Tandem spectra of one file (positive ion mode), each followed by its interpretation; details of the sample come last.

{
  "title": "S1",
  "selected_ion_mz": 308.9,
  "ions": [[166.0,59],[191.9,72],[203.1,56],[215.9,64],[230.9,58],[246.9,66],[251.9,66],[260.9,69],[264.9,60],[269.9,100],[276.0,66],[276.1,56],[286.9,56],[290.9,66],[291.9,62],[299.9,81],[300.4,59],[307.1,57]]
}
Likely inorganic or metal-containing ion. It comes off at 7.0 min.

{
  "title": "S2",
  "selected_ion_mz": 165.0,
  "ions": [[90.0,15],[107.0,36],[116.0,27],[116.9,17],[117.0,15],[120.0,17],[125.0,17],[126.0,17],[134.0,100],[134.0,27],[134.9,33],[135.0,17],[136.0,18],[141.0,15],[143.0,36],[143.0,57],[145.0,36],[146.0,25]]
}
Likely inorganic or metal-containing ion. It comes off at 6.9 min.

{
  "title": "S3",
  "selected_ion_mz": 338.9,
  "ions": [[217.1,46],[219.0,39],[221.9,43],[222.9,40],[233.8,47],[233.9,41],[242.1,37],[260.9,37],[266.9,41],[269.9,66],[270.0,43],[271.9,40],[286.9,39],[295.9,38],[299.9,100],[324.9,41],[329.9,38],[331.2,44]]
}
Likely inorganic or metal-containing ion. It comes off at 7.0 min.

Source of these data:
Mass spectrometer: maXis
Run type: medium control
Dose: 8 mg per 100 uL
Material: plant feed
Data set: Autism MIA mouse model 20140808
Accession: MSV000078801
